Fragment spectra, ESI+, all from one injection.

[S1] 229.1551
strong (>30%): 86.0971 [C5H12N+] 116.0709 [C5H10NO2+]
medium (5-30%): 229.1548 [C11H21N2O3+ (precursor)]
weak (<5%): 84.0814 141.1022 211.1079
What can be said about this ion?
Tentatively H-Ile-Pro-OH, CCC(C)C(N)C(=O)N1CCCC1C(=O)O or a related isomer (C11H20N2O3, [M+H]+). Class: Carboxylic acids and derivatives. Estimated probability 0.51. Eluted at 2.4 min.
Structure candidates for C11H20N2O3 [M+H]+, most likely first: 0.18 H-Ile-Pro-OH, CCC(C)C(N)C(=O)N1CCCC1C(=O)O; 0.14 Leucylproline, CC(C)CC(N)C(=O)N1CCCC1C(=O)O; 0.68 not listed

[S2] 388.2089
strong (>30%): 213.0872 [C9H13N2O4+] 388.2079 [C17H30N3O7+ (precursor)]
medium (5-30%): 84.0815 [C5H10N+] 135.0556 [C7H7N2O+] 177.0660 [C9H9N2O2+] 195.0767 [C9H11N2O3+] 344.1815 [C15H26N3O6+ loss of C2H4O]
weak (<5%): 86.0971 [C5H12N+] 116.0711 [C5H10NO2+] 129.1027 [C6H13N2O+] 130.0865 173.0923 [C7H13N2O3+] 300.1813 [C15H26NO5+ loss of C2H4N2O2] 310.1763 [C15H24N3O4+ loss of C2H6O3] 326.1703 342.2039 [C16H28N3O5+ loss of CH2O2] 343.1270 370.1980 [C17H28N3O6+ loss of H2O]
What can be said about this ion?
Tentative composition C17H30N3O7+. Another ion of the same compound would help confirm this. Estimated probability 0.54. Eluted at 2.6 min.

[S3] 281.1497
strong (>30%): 86.0971 [C5H12N+] 136.0624 136.0762 [C8H10NO+] 162.0413 165.0548 [C9H9O3+] 182.0815 [C9H12NO3+ loss of C5H9NO] 281.1485 [C14H21N2O4+ (precursor)]
medium (5-30%): 84.0815 [C5H10N+] 88.0763 [C4H10NO+] 116.0710 [C5H10NO2+] 120.0663 [C4H10NO3+] 120.0811 [C8H10N+] 129.1025 [C6H13N2O+] 137.0603 [C8H9O2+] 164.0934 166.0864 [C9H12NO2+] 235.1436 [C13H19N2O2+ loss of CH2O2] 264.1221
Which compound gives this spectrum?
Tentatively 2-(4-aminopentanoylamino)-3-(4-hydroxyphenyl)propanoic acid, CC(N)CCC(=O)NC(Cc1ccc(O)cc1)C(=O)O or a related isomer (C14H20N2O4, [M+H]+). Class: Carboxylic acids and derivatives. Estimated probability 0.50. Eluted at 2.5 min.

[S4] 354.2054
strong (>30%): 354.2031 [C17H28N3O5+ (precursor)]
medium (5-30%): 151.0868 [C8H11N2O+] 179.0818 [C9H11N2O2+] 197.0923 [C9H13N2O3+] 241.1185 [C11H17N2O4+] 310.1765 [C15H24N3O4+ loss of C2H4O]
weak (<5%): 84.0805 [C5H10N+] 86.0961 [C5H12N+] 110.0718 [C5H8N3+] 116.0711 [C5H10NO2+] 165.0661 [C8H9N2O2+] 195.1131 [C10H15N2O2+] 203.1180 [C12H15N2O+] 264.1710 [C14H22N3O2+ loss of C3H6O3] 308.1611 [C15H22N3O4+ loss of C2H6O] 308.1972 [C16H26N3O3+ loss of CH2O2] 336.1532 336.1909 [C17H26N3O4+ loss of H2O]
Best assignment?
Tentative composition C17H28N3O5+. Estimated probability 0.78. Eluted at 2.8 min.

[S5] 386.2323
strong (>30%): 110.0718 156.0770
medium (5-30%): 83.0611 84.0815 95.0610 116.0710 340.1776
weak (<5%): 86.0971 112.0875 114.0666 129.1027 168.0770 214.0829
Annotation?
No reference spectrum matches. Formula: undetermined. Low-mass fragments fit 156.0770 C6H10N3O2+, 116.0710 C5H10NO2+, 95.0610 C5H7N2+, 84.0815 C5H10N+, 83.0611 C4H7N2+. Eluted at 2.6 min.

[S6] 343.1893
strong (>30%): 284.1398 [C16H18N3O2+ loss of CH5N3] 343.1905 [C17H23N6O2+ (precursor)]
medium (5-30%): 84.0815 [C5H10N+] 86.0971 [C5H12N+] 116.0711 [C5H10NO2+] 129.1026 [C6H13N2O+] 130.0655 [C9H8N+] 132.0809 [C9H10N+] 153.0662 [C7H9N2O2+] 155.0817 [C7H11N2O2+] 170.0604 [C11H8NO+] 217.0978 [C12H13N2O2+] 283.1561 [C16H19N4O+ loss of CH4N2O] 325.1784 [C17H21N6O+ loss of H2O] 326.1616 [C17H20N5O2+ loss of NH3]
weak (<5%): 110.0718 [C5H8N3+] 130.0863 [C6H12NO2+] 162.0915 [C10H12NO+]
What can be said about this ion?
Tentative composition C17H23N6O2+. Estimated probability 0.71. Eluted at 2.5 min.
Structure candidates for C17H22N6O2 [M+H]+, most likely first: 0.18 NC(N)=NCCCC1NC(=O)C(Cc2c[nH]c3ccccc23)NC1=O; 0.82 not listed

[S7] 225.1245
strong (>30%): 134.0966 [C9H12N+ loss of C2H5NO3] 161.1075 [C10H13N2+ loss of CH2O2 + H2O]
medium (5-30%): 84.0814 [C5H10N+] 130.0865 [C6H12NO2+ loss of C5H5NO] 179.1182 [C10H15N2O+ loss of CH2O2] 197.1287 [C10H17N2O2+ loss of CO] 207.1144 225.1240 [C11H17N2O3+ (precursor)]
What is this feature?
[M+H]+ of C11H16N2O3; best candidate, uncertain: 2-amino-6-(2-formylpyrrol-1-yl)hexanoic acid, NC(CCCCn1cccc1C=O)C(=O)O. Class: Carboxylic acids and derivatives. Estimated probability 0.53. Eluted at 2.5 min.
Structure candidates for C11H16N2O3 [M+H]+, most likely first: 0.53 2-amino-6-(2-formylpyrrol-1-yl)hexanoic acid, NC(CCCCn1cccc1C=O)C(=O)O; 0.47 not listed

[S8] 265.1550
strong (>30%): 100.0762 [C5H10NO+] 120.0811 [C8H10N+] 166.0864 [C9H12NO2+ loss of C5H9NO] 177.0547 [C10H9O3+ loss of C4H12N2] 248.1282 [C14H18NO3+ loss of NH3] 265.1548 [C14H21N2O3+ (precursor)]
medium (5-30%): 131.0493 [C9H7O+] 145.0285 [C9H5O2+] 202.1227 [C13H16NO+ loss of CH5NO2]
weak (<5%): 89.1079 103.0547 149.0598 [C9H9O2+] 219.1494 [C13H19N2O+ loss of CH2O2]
What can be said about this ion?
[M+H]+ of C14H20N2O3; best candidate, uncertain: 2-(5-aminopentanoylamino)-3-phenylpropanoic acid, NCCCCC(=O)NC(Cc1ccccc1)C(=O)O. Class: Carboxylic acids and derivatives. Estimated probability 0.56. Eluted at 2.9 min.
Structure candidates for C14H20N2O3 [M+H]+, most likely first: 0.56 2-(5-aminopentanoylamino)-3-phenylpropanoic acid, NCCCCC(=O)NC(Cc1ccccc1)C(=O)O; 0.44 not listed

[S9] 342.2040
strong (>30%): 296.1964 [C15H26N3O3+ loss of CH2O2] 342.2028 [C16H28N3O5+ (precursor)]
medium (5-30%): 81.0342 [C5H5O+] 84.0814 [C5H10N+] 86.0971 [C5H12N+] 95.0610 [C5H7N2+] 110.0717 [C5H8N3+] 116.0710 [C5H10NO2+] 134.0967 [C9H12N+] 156.0770 [C6H10N3O2+] 209.1650 [C12H21N2O+] 239.1215 296.1612 [C14H22N3O4+ loss of C2H6O]
weak (<5%): 83.0611 [C4H7N2+] 104.1075 [C5H14NO+] 112.0873 [C5H10N3+] 324.1529 324.1916 [C16H26N3O4+ loss of H2O]
What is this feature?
Tentative composition C16H28N3O5+. This scan alone may not settle the call. Estimated probability 0.76. Eluted at 2.5 min.

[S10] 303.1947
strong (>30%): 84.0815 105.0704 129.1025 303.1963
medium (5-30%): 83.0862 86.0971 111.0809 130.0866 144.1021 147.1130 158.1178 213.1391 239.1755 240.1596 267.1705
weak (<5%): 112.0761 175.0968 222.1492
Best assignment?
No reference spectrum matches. Formula: undetermined. Low-mass fragments fit 129.1025 C6H13N2O+, 111.0809 C7H11O+, 105.0704 C8H9+, 86.0971 C5H12N+, 84.0815 C5H10N+, 83.0862 C6H11+. Eluted at 2.4 min.

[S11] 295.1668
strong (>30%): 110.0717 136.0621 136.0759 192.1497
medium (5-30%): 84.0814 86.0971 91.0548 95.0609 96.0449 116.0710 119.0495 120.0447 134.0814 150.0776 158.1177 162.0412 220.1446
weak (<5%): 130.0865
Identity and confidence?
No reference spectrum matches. Formula: undetermined. Low-mass fragments fit 136.0621 C5H6N5+, 134.0814 C5H12NO3+, 116.0710 C5H10NO2+, 96.0449 C5H6NO+, 95.0609 C5H7N2+, 91.0548 C7H7+, 86.0971 C5H12N+, 84.0814 C5H10N+. Eluted at 3.0 min.

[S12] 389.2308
strong (>30%): 84.0815 [C5H10N+] 128.0710 [C6H10NO2+] 130.0866 [C6H12NO2+] 203.1029 [C8H15N2O4+] 389.2280 [C18H33N2O7+ (precursor)]
medium (5-30%): 82.0659 [C5H8N+] 86.0971 [C5H12N+] 98.0970 [C6H12N+] 110.0717 116.0710 [C5H10NO2+] 142.0865 [C7H12NO2+] 147.1130 [C6H15N2O2+] 164.1072 [C10H14NO+] 170.0600 [C11H8NO+] 186.0761 [C8H12NO4+] 323.1967 [C17H27N2O4+ loss of CH6O3] 343.2232 [C17H31N2O5+ loss of CH2O2] 371.2182 [C18H31N2O6+ loss of H2O]
Which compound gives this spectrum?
Tentative composition C18H33N2O7+. This scan alone may not settle the call. Estimated probability 0.60. Eluted at 3.0 min.

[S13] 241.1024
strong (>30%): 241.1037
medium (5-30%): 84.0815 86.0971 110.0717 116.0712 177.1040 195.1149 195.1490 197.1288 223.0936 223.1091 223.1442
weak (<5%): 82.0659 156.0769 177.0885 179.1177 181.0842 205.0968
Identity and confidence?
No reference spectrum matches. Formula: undetermined. Low-mass fragments fit 116.0712 C5H10NO2+, 86.0971 C5H12N+, 84.0815 C5H10N+, 82.0659 C5H8N+. Eluted at 2.6 min.

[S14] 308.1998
strong (>30%): 84.0815 [C5H10N+] 308.1974 [C16H26N3O3+ (precursor)]
medium (5-30%): 86.0971 [C5H12N+] 114.0917 [C6H12NO+] 120.0812 [C8H10N+] 126.0917 [C7H12NO+] 130.0865 [C6H12NO2+] 137.1075 [C8H13N2+]
weak (<5%): 84.0450 [C4H6NO+] 85.0654 [C5H9O+] 110.0717 [C5H8N3+] 115.0952 116.0710 [C5H10NO2+] 129.1026 [C6H13N2O+] 172.0974 [C8H14NO3+] 239.1753 [C13H23N2O2+ loss of C3H3NO] 263.2122 266.1859 [C14H24N3O2+ loss of C2H2O]
Best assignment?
C16H26N3O3+; most likely C16H25N3O3 as [M+H]+. No structure assigned. Estimated probability 0.74. Eluted at 2.5 min.

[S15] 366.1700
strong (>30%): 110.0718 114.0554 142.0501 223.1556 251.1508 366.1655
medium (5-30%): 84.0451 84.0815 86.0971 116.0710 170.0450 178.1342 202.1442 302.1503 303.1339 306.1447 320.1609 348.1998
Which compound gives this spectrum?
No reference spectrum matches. Formula: undetermined. Low-mass fragments fit 142.0501 C6H8NO3+, 116.0710 C5H10NO2+, 114.0554 C5H8NO2+, 86.0971 C5H12N+, 84.0815 C5H10N+, 84.0451 C4H6NO+. Eluted at 2.5 min.

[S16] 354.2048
strong (>30%): 308.1970 [C16H26N3O3+ loss of CH2O2] 354.2029 [C17H28N3O5+ (precursor)]
medium (5-30%): 84.0814 [C5H10N+] 110.0717 [C5H8N3+] 156.0770 [C6H10N3O2+]
weak (<5%): 83.0611 [C4H7N2+] 86.0971 [C5H12N+] 95.0610 [C5H7N2+] 112.0873 [C5H10N3+] 116.0710 [C5H10NO2+] 121.1015 [C9H13+] 130.0865 [C6H12NO2+] 146.0603 [C9H8NO+] 290.1862 [C16H24N3O2+ loss of CH2O2 + H2O] 309.1820 [C16H25N2O4+ loss of CH3NO] 310.2128 [C16H28N3O3+ loss of CO2] 336.1539 336.1914 [C17H26N3O4+ loss of H2O]
What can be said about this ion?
C17H28N3O5+; most likely C17H27N3O5 as [M+H]+. No structure assigned. Estimated probability 0.87. Eluted at 2.7 min.
Structure candidates for C17H27N3O5 [M+H]+, most likely first: 0.19 O=C(O)CCCCCCCCCC(=O)NC(Cc1cnc[nH]1)C(=O)O (in silico); 0.81 not listed

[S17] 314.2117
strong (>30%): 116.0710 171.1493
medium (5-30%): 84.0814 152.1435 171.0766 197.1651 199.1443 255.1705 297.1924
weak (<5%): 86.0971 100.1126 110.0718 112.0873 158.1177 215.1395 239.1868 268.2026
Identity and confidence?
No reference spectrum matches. Formula: undetermined. Low-mass fragments fit 152.1435 C10H18N+, 116.0710 C5H10NO2+, 84.0814 C5H10N+. Eluted at 2.4 min.

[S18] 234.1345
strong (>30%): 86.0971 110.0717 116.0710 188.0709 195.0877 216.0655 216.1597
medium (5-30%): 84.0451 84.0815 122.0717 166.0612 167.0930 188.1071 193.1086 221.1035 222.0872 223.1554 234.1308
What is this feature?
Tentative composition C10H20NO5+. This scan alone may not settle the call. Eluted at 2.6 min.

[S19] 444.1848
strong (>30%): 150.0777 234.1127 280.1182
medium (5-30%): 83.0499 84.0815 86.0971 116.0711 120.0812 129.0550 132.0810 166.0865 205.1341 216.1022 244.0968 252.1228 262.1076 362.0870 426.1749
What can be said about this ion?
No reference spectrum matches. Formula candidates: C16H26N7O8+ (score 0.10, explains 93%). Losses from the precursor: H2O to 426.1749. Low-mass fragments fit 150.0777 C6H8N5+, 132.0810 C9H10N+, 129.0550 C6H9O3+, 120.0812 C8H10N+, 116.0711 C5H10NO2+, 86.0971 C5H12N+, 84.0815 C5H10N+, 83.0499 C5H7O+. Eluted at 2.5 min.

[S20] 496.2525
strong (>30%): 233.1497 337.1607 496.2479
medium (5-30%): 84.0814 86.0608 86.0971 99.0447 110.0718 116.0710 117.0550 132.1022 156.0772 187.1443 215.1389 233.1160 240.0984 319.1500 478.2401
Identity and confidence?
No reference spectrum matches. Formula candidates: C20H38N3O11+ (score 0.13, explains 100%). Low-mass fragments fit 132.1022 C6H14NO2+, 117.0550 C5H9O3+, 116.0710 C5H10NO2+, 99.0447 C5H7O2+, 86.0971 C5H12N+, 86.0608 C4H8NO+, 84.0814 C5H10N+. Eluted at 2.7 min.

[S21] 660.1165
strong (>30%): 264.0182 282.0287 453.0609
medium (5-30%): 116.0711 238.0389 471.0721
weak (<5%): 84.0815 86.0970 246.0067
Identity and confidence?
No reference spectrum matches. Formula candidates: C25H30N3O14S2+ (score 0.65, explains 100%). If right, neutral C25H29N3O14S2, [M+H]+. Assuming C25H30N3O14S2+: fragment formulas: 471.0721 C18H19N2O11S+, 453.0609 C18H17N2O10S+, 282.0287 C8H12NO8S+, 264.0182 C8H10NO7S+, 246.0067 C8H8NO6S+, 238.0389 C7H12NO6S+, 116.0711 C5H10NO2+. Eluted at 2.9 min.

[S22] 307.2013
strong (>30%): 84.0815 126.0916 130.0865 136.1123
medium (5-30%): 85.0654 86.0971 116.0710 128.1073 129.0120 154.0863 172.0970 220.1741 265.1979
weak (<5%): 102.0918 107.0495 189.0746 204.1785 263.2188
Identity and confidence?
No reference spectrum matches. Formula candidates: C17H27N2O3+ (score 0.41, explains 77%). Low-mass fragments fit 136.1123 C9H14N+, 130.0865 C6H12NO2+, 128.1073 C7H14NO+, 126.0916 C7H12NO+, 116.0710 C5H10NO2+, 86.0971 C5H12N+, 85.0654 C5H9O+, 84.0815 C5H10N+. Eluted at 2.9 min.

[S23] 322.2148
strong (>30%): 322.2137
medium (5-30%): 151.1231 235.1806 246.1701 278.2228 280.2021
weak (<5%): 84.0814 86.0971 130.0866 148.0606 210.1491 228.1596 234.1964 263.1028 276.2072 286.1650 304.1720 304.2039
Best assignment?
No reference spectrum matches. Formula: undetermined. Low-mass fragments fit 130.0866 C6H12NO2+, 86.0971 C5H12N+, 84.0814 C5H10N+. Eluted at 2.8 min.

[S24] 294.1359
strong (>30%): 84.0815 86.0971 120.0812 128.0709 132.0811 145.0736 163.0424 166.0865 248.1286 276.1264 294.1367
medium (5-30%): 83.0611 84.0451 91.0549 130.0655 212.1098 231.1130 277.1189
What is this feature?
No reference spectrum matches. Formula: undetermined. Losses from the precursor: H2O to 276.1264. Low-mass fragments fit 132.0811 C9H10N+, 130.0655 C9H8N+, 128.0709 C6H10NO2+, 120.0812 C8H10N+, 91.0549 C7H7+, 86.0971 C5H12N+, 84.0815 C5H10N+, 84.0451 C4H6NO+, 83.0611 C4H7N2+. Eluted at 2.4 min.

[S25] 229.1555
strong (>30%): 86.0971 [C5H12N+] 116.0710 [C5H10NO2+]
medium (5-30%): 128.0821 130.0866 [C6H12NO2+ loss of C5H9NO] 229.1553 [C11H21N2O3+ (precursor)]
weak (<5%): 147.1171
What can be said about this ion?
Tentatively H-Ile-Pro-OH, CCC(C)C(N)C(=O)N1CCCC1C(=O)O or a related isomer (C11H20N2O3, [M+H]+). Class: Carboxylic acids and derivatives. Estimated probability 0.51. Eluted at 2.5 min.
Structure candidates for C11H20N2O3 [M+H]+, most likely first: 0.18 H-Ile-Pro-OH, CCC(C)C(N)C(=O)N1CCCC1C(=O)O; 0.14 Leucylproline, CC(C)CC(N)C(=O)N1CCCC1C(=O)O; 0.68 not listed

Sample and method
Sample origin: Mus musculus
MS platform: Q Exactive
Preparation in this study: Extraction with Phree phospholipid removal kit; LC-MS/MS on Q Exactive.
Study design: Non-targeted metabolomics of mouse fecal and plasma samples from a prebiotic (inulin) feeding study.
Material: feces
Extract: Phree phospholipid removal kit
Treatment: inulin prebiotic
Study: Plasma and Fecal Samples
Tags: metabolomics, plasma
Repository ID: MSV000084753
